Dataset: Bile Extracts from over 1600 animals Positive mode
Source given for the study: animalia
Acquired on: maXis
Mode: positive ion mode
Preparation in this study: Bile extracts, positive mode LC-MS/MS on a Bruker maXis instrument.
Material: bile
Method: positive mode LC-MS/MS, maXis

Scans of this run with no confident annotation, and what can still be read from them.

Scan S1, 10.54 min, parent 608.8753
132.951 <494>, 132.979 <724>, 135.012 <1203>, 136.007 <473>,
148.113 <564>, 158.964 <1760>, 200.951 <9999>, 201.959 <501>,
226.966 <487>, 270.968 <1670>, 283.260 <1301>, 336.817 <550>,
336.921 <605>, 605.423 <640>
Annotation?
Reads as inorganic or metal-containing ion. This scan alone may not settle the call. (p = 0.78)

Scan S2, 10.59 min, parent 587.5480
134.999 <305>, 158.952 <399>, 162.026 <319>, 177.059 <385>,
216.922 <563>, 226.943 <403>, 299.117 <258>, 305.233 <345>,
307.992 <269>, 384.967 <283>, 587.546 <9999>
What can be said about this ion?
Reads as inorganic or metal-containing ion. This scan alone may not settle the call. (p = 0.78)

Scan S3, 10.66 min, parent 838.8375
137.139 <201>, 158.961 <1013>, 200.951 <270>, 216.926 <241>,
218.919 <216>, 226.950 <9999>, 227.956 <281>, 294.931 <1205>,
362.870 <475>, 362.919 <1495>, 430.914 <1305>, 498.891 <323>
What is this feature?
Likely salt cluster ion: C12H8O20F6Na11+. (p = 0.89)

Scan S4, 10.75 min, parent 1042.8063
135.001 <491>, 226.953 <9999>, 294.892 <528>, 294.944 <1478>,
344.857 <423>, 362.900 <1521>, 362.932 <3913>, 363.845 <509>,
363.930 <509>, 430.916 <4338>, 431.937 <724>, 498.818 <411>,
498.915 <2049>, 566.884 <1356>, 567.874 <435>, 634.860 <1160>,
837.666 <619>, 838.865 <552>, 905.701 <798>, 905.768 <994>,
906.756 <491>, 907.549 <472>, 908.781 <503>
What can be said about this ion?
Best ion formula, uncertain: C64H109NNaO8+. Another ion of the same compound would help confirm this. Some main peaks are unassigned, so the spectrum may be mixed.

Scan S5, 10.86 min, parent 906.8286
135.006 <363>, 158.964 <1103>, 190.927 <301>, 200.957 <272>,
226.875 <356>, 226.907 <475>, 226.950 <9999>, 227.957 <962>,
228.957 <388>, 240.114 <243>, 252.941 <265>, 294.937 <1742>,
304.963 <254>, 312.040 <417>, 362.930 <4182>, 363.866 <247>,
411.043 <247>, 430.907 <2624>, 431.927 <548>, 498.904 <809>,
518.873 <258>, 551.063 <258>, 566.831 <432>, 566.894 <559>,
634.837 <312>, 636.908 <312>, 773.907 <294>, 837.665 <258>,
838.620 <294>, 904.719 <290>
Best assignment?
Likely salt cluster ion: C13H13O26Na14+. This scan alone may not settle the call. (p = 0.88)

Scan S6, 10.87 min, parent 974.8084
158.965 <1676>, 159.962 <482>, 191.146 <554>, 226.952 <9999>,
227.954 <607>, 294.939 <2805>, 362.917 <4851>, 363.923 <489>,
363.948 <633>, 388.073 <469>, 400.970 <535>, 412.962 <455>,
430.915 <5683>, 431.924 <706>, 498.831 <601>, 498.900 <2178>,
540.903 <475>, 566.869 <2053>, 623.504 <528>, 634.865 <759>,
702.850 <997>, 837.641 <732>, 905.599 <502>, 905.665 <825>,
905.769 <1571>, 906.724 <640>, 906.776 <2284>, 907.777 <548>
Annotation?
Best ion formula, uncertain: C63H108NO6+. This scan alone may not settle the call. Some main peaks are unassigned, so the spectrum may be mixed.

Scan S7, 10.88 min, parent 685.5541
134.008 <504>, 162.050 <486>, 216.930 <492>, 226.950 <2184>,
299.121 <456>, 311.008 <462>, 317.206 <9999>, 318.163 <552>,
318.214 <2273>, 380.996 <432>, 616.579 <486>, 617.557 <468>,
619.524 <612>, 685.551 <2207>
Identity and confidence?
Likely formula C45H74O3 ([M+Na]+, ion C45H74NaO3+). This scan alone may not settle the call. (p = 0.76).
Peak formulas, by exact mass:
- 685.551 = precursor
- 317.206 = C18H30NaO3+

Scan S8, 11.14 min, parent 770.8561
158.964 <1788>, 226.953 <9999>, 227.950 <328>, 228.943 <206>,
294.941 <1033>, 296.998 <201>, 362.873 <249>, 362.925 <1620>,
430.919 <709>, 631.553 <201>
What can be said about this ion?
Likely salt cluster ion: C11H7O18F6Na10+. (p = 0.90)

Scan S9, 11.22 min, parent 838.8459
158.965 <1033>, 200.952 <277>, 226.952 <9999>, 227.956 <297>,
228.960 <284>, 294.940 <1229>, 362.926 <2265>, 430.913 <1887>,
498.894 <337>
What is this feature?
Likely salt cluster ion: C12H8O20F6Na11+. (p = 0.89)

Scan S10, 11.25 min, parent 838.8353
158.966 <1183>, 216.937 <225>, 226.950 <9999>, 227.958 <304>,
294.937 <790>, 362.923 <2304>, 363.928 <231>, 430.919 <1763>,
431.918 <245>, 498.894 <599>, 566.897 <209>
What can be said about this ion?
Likely salt cluster ion: C12H8O20F6Na11+. (p = 0.89)

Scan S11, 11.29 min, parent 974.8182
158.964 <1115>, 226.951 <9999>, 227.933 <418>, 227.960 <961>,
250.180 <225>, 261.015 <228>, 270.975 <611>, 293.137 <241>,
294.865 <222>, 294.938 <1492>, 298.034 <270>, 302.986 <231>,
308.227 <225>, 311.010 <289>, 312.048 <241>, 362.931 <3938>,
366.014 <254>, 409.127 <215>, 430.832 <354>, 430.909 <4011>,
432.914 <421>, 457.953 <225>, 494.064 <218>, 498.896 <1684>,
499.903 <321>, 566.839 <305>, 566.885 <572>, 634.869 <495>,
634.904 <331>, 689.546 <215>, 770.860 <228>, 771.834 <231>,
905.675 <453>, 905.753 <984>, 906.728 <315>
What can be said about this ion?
Likely salt cluster ion: C14H14O28Na15+. (p = 0.65)

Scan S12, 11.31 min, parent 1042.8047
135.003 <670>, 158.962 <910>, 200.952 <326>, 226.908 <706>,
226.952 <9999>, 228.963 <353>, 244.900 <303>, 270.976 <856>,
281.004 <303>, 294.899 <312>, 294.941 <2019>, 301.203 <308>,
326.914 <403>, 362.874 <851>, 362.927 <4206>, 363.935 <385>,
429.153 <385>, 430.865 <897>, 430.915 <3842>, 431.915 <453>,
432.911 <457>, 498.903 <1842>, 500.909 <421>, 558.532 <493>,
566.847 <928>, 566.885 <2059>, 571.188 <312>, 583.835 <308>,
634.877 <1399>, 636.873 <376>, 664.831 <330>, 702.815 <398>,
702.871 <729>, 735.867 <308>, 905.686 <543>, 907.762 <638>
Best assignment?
Likely salt cluster ion: C15H11O26F6Na14+. (p = 0.94)

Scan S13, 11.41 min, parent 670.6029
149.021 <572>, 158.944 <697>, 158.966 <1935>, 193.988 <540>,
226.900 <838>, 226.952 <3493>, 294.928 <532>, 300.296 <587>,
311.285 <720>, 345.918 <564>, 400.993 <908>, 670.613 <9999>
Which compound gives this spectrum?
Reads as inorganic or metal-containing ion. (p = 0.65)

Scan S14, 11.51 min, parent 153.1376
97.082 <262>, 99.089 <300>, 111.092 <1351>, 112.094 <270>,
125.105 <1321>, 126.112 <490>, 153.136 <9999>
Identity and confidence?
Neutral losses: C2H4 to 125.105. Low-mass fragments fit 111.092 C6H11N2+. Formula: undetermined. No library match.

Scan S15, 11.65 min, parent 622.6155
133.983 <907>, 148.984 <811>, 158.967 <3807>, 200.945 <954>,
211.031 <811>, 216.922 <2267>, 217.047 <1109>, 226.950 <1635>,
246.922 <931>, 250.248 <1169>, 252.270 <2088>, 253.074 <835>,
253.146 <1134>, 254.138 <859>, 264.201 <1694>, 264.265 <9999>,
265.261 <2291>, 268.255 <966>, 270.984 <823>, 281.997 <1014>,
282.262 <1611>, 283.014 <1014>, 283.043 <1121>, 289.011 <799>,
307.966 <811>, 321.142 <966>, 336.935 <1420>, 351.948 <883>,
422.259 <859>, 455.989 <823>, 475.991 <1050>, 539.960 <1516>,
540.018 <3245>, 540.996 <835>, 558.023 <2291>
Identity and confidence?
The ion is C40H80NO3+. This scan alone may not settle the call.

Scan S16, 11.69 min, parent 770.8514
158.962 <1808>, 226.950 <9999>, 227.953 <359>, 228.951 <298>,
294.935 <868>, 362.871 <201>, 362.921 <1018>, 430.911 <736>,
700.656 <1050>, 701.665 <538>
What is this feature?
Likely salt cluster ion: C11H7O18F6Na10+. This scan alone may not settle the call. (p = 0.88)
